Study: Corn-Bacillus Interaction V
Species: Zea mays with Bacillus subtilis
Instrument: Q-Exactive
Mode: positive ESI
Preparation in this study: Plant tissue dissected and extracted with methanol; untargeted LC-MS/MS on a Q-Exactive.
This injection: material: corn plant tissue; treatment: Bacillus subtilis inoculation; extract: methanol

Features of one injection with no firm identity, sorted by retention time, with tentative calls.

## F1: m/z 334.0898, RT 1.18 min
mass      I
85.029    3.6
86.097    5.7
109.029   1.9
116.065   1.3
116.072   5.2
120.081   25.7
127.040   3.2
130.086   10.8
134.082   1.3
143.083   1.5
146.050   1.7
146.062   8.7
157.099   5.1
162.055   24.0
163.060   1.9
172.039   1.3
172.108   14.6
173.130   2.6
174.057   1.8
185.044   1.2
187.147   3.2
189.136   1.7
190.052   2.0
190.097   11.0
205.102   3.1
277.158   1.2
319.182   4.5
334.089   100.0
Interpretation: Low-mass fragments fit 120.081 C8H10N+, 109.029 C6H5O2+, 86.097 C5H12N+, 85.029 C4H5O2+. Possible markers: 120.081 (phenylalanine immonium), 86.097 (leucine or isoleucine immonium). No confident formula. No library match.

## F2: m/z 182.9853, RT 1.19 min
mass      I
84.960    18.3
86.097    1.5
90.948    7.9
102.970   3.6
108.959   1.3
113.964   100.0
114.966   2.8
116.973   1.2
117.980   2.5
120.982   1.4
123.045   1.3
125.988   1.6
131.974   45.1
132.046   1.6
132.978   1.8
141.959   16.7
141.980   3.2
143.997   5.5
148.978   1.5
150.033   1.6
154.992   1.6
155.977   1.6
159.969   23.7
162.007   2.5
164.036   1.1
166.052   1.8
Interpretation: Reads as inorganic or metal-containing ion. Estimated probability 0.80.

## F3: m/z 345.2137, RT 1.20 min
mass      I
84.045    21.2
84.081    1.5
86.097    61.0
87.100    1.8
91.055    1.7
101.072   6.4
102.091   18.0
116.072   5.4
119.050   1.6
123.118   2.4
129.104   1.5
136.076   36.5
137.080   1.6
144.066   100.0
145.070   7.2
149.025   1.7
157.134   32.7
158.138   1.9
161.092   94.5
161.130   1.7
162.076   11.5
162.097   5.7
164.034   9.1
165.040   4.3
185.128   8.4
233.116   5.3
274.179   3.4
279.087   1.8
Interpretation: Ion C15H29N4O5+, likely [M+H]+ of C15H28N4O5; structure open. Likely class: Polypeptides. Estimated probability 0.81.
Peak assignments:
84.045 = C4H6NO+
86.097 = C5H12N+
101.072 = C4H9N2O+
102.091 = C5H12NO+
136.076 = C8H10NO+
144.066 = C6H10NO3+
157.134 = C8H17N2O+
161.092 = C6H13N2O3+
162.076 = C6H12NO4+
164.034 = C8H6NO3+
185.128 = C9H17N2O2+

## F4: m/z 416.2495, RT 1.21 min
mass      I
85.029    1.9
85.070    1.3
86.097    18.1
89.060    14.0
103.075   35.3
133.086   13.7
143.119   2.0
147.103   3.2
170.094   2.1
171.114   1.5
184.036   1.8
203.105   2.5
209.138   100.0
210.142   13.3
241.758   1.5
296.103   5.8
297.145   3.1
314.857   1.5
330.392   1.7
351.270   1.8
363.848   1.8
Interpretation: Low-mass fragments fit 89.060 C4H9O2+, 86.097 C5H12N+. Possible markers: 86.097 (leucine or isoleucine immonium). No confident formula. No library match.

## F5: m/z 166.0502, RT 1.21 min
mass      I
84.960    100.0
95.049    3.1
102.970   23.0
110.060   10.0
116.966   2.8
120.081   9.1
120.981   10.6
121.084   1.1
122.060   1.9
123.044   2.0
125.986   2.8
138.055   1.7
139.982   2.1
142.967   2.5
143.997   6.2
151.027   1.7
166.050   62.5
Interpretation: Likely calcium adduct ion: CaC2H12N3O3+. Estimated probability 0.59.

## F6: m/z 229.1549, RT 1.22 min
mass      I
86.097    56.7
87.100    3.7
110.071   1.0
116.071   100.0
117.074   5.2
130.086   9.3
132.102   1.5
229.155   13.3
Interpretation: [M+H]+ of C11H20N2O3; a weak lead is H-Ile-Pro-OH, CCC(C)C(N)C(=O)N1CCCC1C(=O)O or something close to it. Likely class: Carboxylic acids and derivatives. Estimated probability 0.51.
Peak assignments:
86.097 = C5H12N+
116.071 = C5H10NO2+
130.086 = C6H12NO2+ (loss of C5H9NO)
229.155 = precursor
Possible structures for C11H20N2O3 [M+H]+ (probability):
H-Ile-Pro-OH, CCC(C)C(N)C(=O)N1CCCC1C(=O)O, p=0.18
Leucylproline, CC(C)CC(N)C(=O)N1CCCC1C(=O)O, p=0.14
other, p=0.68

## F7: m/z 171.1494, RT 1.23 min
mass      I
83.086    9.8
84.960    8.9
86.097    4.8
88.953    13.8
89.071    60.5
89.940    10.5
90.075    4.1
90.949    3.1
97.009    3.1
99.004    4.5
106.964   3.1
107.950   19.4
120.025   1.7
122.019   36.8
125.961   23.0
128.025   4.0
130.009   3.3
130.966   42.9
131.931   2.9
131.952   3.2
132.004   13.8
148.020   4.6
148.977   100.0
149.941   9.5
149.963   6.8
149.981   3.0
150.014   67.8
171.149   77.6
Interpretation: Best ion formula, uncertain: C9H19N2O+. This scan alone may not settle the call. Much of the strong signal is not assigned to this ion.

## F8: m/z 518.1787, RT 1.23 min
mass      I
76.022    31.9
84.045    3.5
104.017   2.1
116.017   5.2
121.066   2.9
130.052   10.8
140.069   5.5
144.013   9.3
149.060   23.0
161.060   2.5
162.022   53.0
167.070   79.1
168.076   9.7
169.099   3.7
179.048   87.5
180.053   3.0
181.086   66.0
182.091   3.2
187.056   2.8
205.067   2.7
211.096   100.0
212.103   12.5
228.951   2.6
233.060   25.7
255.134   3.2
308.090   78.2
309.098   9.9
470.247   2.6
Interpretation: Ion C21H32N3O10S+, likely [M+H]+ of C21H31N3O10S; structure open. Estimated probability 0.88.
Peak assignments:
76.022 = C2H6NS+
116.017 = C4H6NOS+
130.052 = C8H6N2+•
144.013 = CH6NO7+
149.060 = C9H9O2+
162.022 = C5H8NO3S+
167.070 = C9H11O3+
181.086 = C10H13O3+
211.096 = C11H15O4+
212.103 = C9H14N3O3+
Possible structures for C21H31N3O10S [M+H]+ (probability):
COc1cc(C(CCO)SCC(NC(=O)CCC(N)C(=O)O)C(=O)NCC(=O)O)cc(OC)c1O (in silico), p=0.22
other, p=0.78

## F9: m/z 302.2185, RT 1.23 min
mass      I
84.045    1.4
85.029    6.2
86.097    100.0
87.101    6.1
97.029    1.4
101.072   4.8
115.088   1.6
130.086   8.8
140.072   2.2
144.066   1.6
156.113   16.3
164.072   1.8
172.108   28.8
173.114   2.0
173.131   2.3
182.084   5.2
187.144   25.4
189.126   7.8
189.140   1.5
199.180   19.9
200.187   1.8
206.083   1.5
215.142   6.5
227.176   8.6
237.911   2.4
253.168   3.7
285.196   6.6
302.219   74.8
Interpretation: Best ion formula, uncertain: C13H28N5O3+. Estimated probability 0.59.
Peak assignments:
85.029 = C4H5O2+
86.097 = C5H12N+
101.072 = C4H9N2O+
130.086 = C6H12NO2+
156.113 = C7H14N3O+
172.108 = C7H14N3O2+
187.144 = C9H19N2O2+
199.180 = C11H23N2O+
227.176 = C12H23N2O2+ (loss of CH5N3O)
302.219 = precursor

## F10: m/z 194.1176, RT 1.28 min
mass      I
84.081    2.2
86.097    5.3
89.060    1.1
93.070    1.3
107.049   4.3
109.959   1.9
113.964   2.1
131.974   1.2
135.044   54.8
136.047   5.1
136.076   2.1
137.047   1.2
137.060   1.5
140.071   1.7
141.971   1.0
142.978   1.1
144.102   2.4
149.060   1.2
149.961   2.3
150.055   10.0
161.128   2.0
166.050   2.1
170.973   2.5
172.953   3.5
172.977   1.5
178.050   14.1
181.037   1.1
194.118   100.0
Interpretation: Ion C11H16NO2+, likely [M+H]+ of C11H15NO2; structure open. Estimated probability 0.71.
Peak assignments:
84.081 = C5H10N+
86.097 = C5H12N+
107.049 = C7H7O+ (loss of C4H9NO)
135.044 = C8H7O2+ (loss of C3H9N)
144.102 = C7H14NO2+ (loss of C4H2)
150.055 = C8H8NO2+ (loss of C3H8)
194.118 = precursor

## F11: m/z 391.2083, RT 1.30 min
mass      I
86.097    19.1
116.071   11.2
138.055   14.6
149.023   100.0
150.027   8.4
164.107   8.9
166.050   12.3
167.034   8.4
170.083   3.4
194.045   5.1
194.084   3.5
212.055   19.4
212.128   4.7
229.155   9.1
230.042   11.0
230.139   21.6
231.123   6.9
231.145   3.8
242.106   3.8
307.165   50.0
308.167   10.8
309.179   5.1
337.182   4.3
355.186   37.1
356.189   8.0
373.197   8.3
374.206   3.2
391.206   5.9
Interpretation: Ion C17H31N2O8+, likely [M+H]+ of C17H30N2O8; structure open. Likely class: Carboxylic acids and derivatives. This scan alone may not settle the call. Estimated probability 0.88.
Peak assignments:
86.097 = C5H12N+
116.071 = C5H10NO2+
138.055 = C7H8NO2+
149.023 = C8H5O3+
164.107 = C10H14NO+
166.050 = C8H8NO3+
167.034 = C8H7O4+
194.045 = C9H8NO4+
212.055 = C9H10NO5+
212.128 = C11H18NO3+
229.155 = C11H21N2O3+
230.042 = C9H10O7+•
230.139 = C11H20NO4+
231.123 = C11H19O5+
307.165 = C16H23N2O4+ (loss of CH8O4)
355.186 = C17H27N2O6+ (loss of 2 H2O)
373.197 = C17H29N2O7+ (loss of H2O)
391.206 = precursor
Possible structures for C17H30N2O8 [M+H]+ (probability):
CC(C)CC(NCC(=O)C(O)C(O)C(O)CO)C(=O)N1CCCC1C(=O)O (in silico), p=0.12
other, p=0.88

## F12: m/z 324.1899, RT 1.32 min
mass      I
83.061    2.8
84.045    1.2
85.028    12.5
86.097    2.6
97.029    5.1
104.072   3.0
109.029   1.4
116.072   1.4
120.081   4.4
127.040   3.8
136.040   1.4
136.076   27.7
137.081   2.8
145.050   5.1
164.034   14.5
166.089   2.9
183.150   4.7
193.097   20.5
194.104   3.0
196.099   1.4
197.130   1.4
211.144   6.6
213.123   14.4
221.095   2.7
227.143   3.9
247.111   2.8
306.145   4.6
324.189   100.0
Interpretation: Low-mass fragments fit 120.081 C8H10N+, 116.072 C5H10NO2+, 104.072 C4H10NO2+, 86.097 C5H12N+, 85.028 C4H5O2+, 83.061 C4H7N2+. Possible markers: 120.081 (phenylalanine immonium). No confident formula. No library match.

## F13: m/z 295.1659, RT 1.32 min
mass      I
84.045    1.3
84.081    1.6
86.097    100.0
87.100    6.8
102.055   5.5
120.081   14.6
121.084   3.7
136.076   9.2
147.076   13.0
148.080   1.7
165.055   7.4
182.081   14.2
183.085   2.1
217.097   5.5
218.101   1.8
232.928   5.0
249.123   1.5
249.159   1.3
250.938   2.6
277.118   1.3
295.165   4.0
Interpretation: [M+H]+ of C15H22N2O4; a weak lead is H-Leu-Tyr-OH, CC(C)CC(N)C(=O)NC(Cc1ccc(O)cc1)C(=O)O or something close to it. Likely class: Carboxylic acids and derivatives. Estimated probability 0.53.
Peak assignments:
86.097 = C5H12N+
102.055 = C4H8NO2+
120.081 = C8H10N+
136.076 = C8H10NO+
147.076 = C5H11N2O3+
165.055 = C9H9O3+
182.081 = C9H12NO3+
217.097 = C12H13N2O2+ (loss of C3H10O2)
295.165 = precursor
Possible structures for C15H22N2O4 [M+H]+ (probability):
H-Leu-Tyr-OH, CC(C)CC(N)C(=O)NC(Cc1ccc(O)cc1)C(=O)O, p=0.53
Ile-Tyr, CCC(C)C(N)C(=O)NC(Cc1ccc(O)cc1)C(=O)O, p=0.11
other, p=0.36

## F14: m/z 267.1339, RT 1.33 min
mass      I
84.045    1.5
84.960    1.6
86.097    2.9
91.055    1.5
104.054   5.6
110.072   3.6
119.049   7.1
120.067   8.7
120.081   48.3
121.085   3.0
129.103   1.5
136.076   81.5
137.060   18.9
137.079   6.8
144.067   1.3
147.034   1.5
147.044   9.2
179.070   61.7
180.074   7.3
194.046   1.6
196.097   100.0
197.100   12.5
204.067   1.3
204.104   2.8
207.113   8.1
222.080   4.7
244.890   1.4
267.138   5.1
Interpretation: Ion C13H19N2O4+, likely [M+H]+ of C13H18N2O4; structure open. Likely class: Carboxylic acids and derivatives. Estimated probability 0.99.
Peak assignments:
119.049 = C8H7O+
120.081 = C8H10N+
136.076 = C8H10NO+
137.060 = C8H9O2+
147.044 = C9H7O2+
179.070 = C10H11O3+ (loss of C3H8N2O)
196.097 = C10H14NO3+ (loss of C3H5NO)
207.113 = C11H15N2O2+ (loss of C2H4O2)
Possible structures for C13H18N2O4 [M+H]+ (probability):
COC(=O)C(Cc1ccc(O)cc1)NC(=O)C(C)N, p=0.30
other, p=0.70

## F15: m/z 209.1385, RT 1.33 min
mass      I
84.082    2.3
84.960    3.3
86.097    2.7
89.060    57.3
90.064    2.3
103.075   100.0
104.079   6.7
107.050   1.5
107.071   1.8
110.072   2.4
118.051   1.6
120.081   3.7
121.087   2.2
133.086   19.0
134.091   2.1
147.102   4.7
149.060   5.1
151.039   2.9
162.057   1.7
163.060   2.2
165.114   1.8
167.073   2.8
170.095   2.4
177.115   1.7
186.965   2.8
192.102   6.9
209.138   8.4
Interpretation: Likely COCCOCCOCCOCCO (C9H20O5, [M+H]+). Likely class: Organooxygen compounds. Estimated probability 0.81.
Peak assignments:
89.060 = C4H9O2+
103.075 = C5H11O2+ (piece *CCOCCOC)
133.086 = C6H13O3+ (loss of C3H8O2)
147.102 = C7H15O3+ (piece *CCOCCOCCOC)
209.138 = precursor
Possible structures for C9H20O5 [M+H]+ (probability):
COCCOCCOCCOCCO, p=0.81
other, p=0.19

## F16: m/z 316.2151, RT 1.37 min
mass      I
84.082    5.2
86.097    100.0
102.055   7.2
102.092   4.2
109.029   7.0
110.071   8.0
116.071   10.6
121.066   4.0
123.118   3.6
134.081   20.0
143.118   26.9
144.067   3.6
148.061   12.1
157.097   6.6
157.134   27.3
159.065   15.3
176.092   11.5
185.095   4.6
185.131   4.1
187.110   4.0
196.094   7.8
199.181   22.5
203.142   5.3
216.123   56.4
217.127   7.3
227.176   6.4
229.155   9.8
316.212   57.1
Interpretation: Low-mass fragments fit 116.071 C5H10NO2+, 102.055 C4H8NO2+, 86.097 C5H12N+, 84.082 C5H10N+. Possible markers: 86.097 (leucine or isoleucine immonium). No confident formula. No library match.

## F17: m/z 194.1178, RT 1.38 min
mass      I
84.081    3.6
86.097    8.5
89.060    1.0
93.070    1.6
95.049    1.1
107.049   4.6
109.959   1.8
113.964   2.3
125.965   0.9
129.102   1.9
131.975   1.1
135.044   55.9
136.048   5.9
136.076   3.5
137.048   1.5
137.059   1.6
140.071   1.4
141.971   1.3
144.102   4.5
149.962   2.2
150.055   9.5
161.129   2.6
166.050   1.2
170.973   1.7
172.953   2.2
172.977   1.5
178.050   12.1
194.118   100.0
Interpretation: Ion C11H16NO2+, likely [M+H]+ of C11H15NO2; structure open. Estimated probability 0.71.
Peak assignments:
84.081 = C5H10N+
86.097 = C5H12N+
107.049 = C7H7O+ (loss of C4H9NO)
135.044 = C8H7O2+ (loss of C3H9N)
136.076 = C8H10NO+ (loss of C3H6O)
144.102 = C7H14NO2+ (loss of C4H2)
150.055 = C8H8NO2+ (loss of C3H8)
194.118 = precursor

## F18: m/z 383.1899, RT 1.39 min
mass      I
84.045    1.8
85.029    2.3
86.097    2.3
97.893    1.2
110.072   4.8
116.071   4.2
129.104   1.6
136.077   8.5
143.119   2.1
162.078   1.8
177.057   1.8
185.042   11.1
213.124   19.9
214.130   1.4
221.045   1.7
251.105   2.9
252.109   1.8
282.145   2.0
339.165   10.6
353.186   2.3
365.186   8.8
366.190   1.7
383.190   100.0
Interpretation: Best ion formula, uncertain: C15H28N4NaO6+. This scan alone may not settle the call. Estimated probability 0.68.
Peak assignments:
84.045 = C4H6NO+
85.029 = C4H5O2+
86.097 = C5H12N+
116.071 = C5H10NO2+
143.119 = C7H15N2O+
185.042 = C6H10NaO5+
282.145 = C13H20N3O4+
383.190 = precursor

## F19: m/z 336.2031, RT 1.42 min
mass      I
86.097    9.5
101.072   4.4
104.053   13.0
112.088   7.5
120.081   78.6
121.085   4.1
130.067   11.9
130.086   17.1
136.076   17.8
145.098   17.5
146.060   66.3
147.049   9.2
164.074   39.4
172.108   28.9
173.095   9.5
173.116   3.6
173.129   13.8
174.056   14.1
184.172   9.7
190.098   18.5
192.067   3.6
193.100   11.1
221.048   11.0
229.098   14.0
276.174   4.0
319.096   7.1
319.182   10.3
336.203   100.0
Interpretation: Ion C16H26N5O3+, likely [M+H]+ of C16H25N5O3; structure open. Likely class: Carboxylic acids and derivatives. This scan alone may not settle the call. Estimated probability 0.82.
Peak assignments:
86.097 = C5H12N+
101.072 = C4H9N2O+
112.088 = C5H10N3+
120.081 = C8H10N+
130.086 = C6H12NO2+
136.076 = C8H10NO+
145.098 = C6H13N2O2+
146.060 = C9H8NO+
172.108 = C7H14N3O2+
173.129 = C8H17N2O2+
174.056 = C10H8NO2+
190.098 = C10H12N3O+
192.067 = C10H10NO3+
229.098 = C13H13N2O2+
336.203 = precursor
Possible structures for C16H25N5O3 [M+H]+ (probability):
COC(=O)C(CCCNC(=N)N)NC(=O)C(N)Cc1ccccc1 (in silico), p=0.08
N=C(N)NCCCCC(NC(=O)C(N)Cc1ccccc1)C(=O)O (in silico), p=0.03
other, p=0.89
